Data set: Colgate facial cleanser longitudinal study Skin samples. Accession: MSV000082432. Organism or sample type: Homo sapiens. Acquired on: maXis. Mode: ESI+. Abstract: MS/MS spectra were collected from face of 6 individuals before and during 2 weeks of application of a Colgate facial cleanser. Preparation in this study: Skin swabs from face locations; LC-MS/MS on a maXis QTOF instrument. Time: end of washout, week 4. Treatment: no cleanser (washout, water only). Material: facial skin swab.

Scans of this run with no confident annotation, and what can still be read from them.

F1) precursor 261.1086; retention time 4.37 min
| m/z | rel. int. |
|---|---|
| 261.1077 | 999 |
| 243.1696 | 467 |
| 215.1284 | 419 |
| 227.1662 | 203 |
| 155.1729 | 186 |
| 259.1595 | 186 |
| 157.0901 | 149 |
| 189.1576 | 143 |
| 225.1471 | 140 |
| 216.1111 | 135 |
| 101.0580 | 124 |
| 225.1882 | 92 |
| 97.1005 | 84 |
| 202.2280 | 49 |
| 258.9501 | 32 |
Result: Tentative composition C13H18NaO4+. A better scan would help confirm this. Some main peaks are unassigned, so the spectrum may be mixed.

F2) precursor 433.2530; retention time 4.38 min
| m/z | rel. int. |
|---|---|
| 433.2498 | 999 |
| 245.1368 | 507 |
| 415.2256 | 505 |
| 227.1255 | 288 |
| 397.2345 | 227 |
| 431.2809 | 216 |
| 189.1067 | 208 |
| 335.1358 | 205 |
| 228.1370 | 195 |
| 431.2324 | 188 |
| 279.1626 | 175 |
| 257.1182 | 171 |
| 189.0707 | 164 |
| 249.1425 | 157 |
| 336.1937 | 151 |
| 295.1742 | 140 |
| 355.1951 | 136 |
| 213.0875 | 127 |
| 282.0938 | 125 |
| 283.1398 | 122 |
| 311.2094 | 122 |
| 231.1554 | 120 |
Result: Precursor loses 2 H2O to 397.2345. No formula scored well. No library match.

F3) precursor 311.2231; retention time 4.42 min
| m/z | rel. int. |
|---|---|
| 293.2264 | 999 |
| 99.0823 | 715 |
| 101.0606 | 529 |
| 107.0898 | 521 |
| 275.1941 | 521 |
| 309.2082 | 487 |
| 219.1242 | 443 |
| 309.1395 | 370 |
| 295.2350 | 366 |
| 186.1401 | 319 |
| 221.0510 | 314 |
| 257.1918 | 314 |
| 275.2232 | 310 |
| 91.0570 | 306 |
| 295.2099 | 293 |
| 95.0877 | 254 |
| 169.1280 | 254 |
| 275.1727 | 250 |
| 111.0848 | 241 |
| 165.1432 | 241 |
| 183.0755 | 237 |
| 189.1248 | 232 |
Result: Tentative composition C18H31O4+. A better scan would help confirm this. Some main peaks are unassigned, so the spectrum may be mixed.

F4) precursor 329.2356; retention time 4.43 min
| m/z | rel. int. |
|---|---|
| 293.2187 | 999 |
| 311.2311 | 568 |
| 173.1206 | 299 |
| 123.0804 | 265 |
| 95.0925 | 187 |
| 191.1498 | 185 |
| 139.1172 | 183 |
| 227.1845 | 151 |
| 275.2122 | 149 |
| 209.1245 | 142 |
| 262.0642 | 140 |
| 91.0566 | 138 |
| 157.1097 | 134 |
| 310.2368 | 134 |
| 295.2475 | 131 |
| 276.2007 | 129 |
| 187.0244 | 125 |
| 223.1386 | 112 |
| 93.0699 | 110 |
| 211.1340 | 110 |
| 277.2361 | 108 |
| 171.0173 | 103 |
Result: Precursor loses H2S to 295.2475. Small ions: 93.0699 C7H9+. No formula scored well. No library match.

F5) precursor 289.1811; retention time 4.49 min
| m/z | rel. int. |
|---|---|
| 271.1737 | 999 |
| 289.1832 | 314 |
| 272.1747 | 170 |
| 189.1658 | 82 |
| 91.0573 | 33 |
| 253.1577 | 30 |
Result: Tentative composition C15H29O3S+. A better scan would help confirm this. Estimated probability 0.67.
Peak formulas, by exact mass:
  289.1832 = precursor
  271.1737 = C15H27O2S+ (H2O lost)
  189.1658 = C11H25S+
Chance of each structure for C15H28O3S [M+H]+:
  0.13 CCCCCCCC1(O)CC2CCCC(C1)S2(=O)=O
  0.10 CCCCCCCCC1(O)CC2CCC(C1)S2(=O)=O
  0.03 CC(C)CSCC(O)C1CCOC2(CCOCC2)C1
  0.74 none of these

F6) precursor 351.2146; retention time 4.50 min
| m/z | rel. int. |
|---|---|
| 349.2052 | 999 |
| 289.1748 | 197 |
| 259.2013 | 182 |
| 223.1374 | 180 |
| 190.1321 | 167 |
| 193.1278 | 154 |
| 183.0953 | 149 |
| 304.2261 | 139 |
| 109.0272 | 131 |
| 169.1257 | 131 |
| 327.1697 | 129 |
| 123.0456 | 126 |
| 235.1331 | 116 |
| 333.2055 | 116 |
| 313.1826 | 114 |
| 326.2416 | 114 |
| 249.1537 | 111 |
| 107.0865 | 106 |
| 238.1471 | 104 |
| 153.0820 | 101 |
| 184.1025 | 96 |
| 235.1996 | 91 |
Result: Precursor loses H2O to 333.2055. Small ions: 107.0865 C8H11+. No formula scored well. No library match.

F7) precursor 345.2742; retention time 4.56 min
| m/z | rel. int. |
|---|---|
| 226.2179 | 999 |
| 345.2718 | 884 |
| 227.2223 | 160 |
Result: [M+H]+ of C18H36N2O4; a weak lead is CCCCCCCCCCCC(=O)NCCN(CCO)CC(=O)O or something close to it. A better scan would help confirm this. Estimated probability 0.62.
Peak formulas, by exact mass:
  345.2718 = precursor
  226.2179 = C14H28NO+
Chance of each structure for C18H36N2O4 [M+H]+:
  0.62 CCCCCCCCCCCC(=O)NCCN(CCO)CC(=O)O
  0.38 none of these

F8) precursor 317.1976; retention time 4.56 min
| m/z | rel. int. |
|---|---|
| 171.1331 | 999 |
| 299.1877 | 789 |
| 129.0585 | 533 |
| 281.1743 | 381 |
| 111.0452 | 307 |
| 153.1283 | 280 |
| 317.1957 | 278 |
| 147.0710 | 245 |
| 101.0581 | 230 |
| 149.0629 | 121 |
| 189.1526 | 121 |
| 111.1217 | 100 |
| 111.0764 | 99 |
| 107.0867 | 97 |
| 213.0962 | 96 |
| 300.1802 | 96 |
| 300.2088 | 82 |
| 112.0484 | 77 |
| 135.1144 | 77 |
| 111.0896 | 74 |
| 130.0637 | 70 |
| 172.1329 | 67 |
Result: Tentative composition C16H29O6+. A better scan would help confirm this. Some main peaks are unassigned, so the spectrum may be mixed.
